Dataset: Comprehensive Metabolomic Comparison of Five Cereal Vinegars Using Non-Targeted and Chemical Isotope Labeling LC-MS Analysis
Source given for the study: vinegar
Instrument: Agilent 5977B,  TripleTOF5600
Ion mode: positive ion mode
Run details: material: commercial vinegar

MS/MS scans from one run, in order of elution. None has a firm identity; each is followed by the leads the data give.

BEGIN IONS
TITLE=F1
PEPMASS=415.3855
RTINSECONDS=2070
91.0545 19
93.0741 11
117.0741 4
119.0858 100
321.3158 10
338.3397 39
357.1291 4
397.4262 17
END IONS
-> Small ions: 119.0858 C9H11+, 91.0545 C7H7+. Ranked ion formulas (unconfirmed): C24H51N2O3+ (65% of fragment height).

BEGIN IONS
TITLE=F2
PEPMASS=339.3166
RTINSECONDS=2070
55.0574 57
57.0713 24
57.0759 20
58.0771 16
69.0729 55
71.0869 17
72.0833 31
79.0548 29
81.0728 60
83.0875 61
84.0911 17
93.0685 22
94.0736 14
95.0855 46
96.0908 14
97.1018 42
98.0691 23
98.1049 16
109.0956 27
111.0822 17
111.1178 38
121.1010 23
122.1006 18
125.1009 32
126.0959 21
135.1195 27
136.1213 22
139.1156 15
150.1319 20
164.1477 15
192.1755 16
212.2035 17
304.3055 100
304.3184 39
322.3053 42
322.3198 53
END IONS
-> Small ions: 121.1010 C9H13+, 111.1178 C8H15+, 97.1018 C7H13+, 95.0855 C7H11+, 79.0548 C6H7+.

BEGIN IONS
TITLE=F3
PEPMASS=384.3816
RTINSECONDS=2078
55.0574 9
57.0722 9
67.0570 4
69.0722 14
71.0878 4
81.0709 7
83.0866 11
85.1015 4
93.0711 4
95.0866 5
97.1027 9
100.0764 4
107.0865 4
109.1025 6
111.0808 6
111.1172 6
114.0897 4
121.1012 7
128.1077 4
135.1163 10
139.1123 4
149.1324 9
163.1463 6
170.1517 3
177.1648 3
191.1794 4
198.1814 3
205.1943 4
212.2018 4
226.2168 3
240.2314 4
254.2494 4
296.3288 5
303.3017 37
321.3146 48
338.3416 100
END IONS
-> C24H50NO2+; most likely C24H49NO2 as [M+H]+. No structure assigned. Confidence 0.84.
Peak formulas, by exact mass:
- 81.0709 = C6H9+
- 83.0866 = C6H11+
- 95.0866 = C7H11+
- 100.0764 = C5H10NO+
- 107.0865 = C8H11+
- 111.0808 = C7H11O+
- 111.1172 = C8H15+
- 121.1012 = C9H13+
- 135.1163 = C10H15+
- 139.1123 = C9H15O+
- 149.1324 = C11H17+
- 191.1794 = C14H23+
- 205.1943 = C15H25+
- 321.3146 = C22H41O+ (C2H9NO lost)
- 338.3416 = C22H44NO+ (C2H6O lost)

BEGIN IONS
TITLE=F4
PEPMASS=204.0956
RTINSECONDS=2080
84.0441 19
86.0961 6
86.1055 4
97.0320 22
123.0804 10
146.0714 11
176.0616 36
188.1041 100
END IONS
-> Small ions: 84.0441 C4H6NO+.

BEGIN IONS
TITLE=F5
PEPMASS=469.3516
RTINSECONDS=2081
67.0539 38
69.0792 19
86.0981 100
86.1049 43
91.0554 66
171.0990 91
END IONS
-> Small ions: 91.0554 C7H7+, 67.0539 C5H7+.

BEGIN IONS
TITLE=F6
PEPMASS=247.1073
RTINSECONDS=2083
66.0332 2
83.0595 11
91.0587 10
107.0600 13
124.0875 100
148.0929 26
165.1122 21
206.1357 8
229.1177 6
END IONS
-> Ranked ion formulas (unconfirmed): C13H15N2O3+ (50% of fragment height). The first would be C13H14N2O3 as [M+H]+. If C13H15N2O3+: fragments: 107.0600 C6H7N2+, 83.0595 C4H7N2+.

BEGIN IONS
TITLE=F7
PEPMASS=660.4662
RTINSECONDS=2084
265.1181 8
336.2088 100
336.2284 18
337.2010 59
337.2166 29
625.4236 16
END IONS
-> Ranked ion formulas (unconfirmed): C35H66NO10+ (92% of fragment height).

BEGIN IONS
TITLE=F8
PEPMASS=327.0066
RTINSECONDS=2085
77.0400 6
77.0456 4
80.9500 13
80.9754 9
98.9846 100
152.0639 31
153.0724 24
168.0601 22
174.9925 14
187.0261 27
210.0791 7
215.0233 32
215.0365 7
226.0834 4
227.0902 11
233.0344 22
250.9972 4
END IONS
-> Ion formula probably C9H19Cl3O4P+. The call may need more than this one scan.

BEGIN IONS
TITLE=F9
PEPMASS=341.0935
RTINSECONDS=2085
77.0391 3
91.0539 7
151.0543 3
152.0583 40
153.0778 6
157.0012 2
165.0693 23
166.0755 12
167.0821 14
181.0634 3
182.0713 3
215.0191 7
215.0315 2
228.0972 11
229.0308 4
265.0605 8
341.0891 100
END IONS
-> Small ions: 91.0539 C7H7+, 77.0391 C6H5+.

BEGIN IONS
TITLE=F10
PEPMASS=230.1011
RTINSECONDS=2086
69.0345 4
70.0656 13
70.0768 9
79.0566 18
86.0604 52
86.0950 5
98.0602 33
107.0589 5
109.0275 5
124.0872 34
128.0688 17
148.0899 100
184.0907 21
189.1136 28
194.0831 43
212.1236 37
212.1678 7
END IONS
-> Ion formula probably C10H16NO5+. The call may need more than this one scan.

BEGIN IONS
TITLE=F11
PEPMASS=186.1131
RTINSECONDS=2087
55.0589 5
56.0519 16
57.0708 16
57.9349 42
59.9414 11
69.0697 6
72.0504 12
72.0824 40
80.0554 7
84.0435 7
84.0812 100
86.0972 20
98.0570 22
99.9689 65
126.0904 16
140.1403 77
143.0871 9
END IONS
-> Precursor loses C5H7NO3 to 57.0708. Small ions: 86.0972 C5H12N+, 84.0812 C5H10N+, 69.0697 C5H9+, 57.0708 C4H9+.

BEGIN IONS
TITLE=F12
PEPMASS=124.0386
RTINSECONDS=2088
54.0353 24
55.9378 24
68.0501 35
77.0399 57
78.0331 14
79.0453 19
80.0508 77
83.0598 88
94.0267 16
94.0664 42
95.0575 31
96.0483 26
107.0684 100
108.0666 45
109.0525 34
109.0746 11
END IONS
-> C6H6NO2+; most likely C6H5NO2 as [M+H]+. No structure assigned.

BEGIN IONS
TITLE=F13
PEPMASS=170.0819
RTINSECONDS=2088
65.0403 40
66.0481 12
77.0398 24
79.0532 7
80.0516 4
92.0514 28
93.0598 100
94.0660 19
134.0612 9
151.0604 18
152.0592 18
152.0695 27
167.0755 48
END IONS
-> Ion formula probably C8H12NO3+. The call may need more than this one scan. Much of the strong signal is not assigned to this ion.

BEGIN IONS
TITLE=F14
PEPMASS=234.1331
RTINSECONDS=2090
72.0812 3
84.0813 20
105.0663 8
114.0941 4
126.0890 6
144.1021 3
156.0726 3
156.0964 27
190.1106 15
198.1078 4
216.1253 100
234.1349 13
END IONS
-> Ion formula probably C10H20NO5+. The call may need more than this one scan.

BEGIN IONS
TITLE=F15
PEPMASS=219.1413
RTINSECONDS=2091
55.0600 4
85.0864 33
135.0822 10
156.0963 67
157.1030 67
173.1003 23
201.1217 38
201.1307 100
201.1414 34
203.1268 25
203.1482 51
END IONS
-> Precursor loses H2O to 201.1307, C2H6O to 173.1003.

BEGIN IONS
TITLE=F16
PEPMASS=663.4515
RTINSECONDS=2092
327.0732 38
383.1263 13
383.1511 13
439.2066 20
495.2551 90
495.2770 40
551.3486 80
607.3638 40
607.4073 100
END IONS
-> Ion formula probably C42H64O4P+. The call may need more than this one scan.
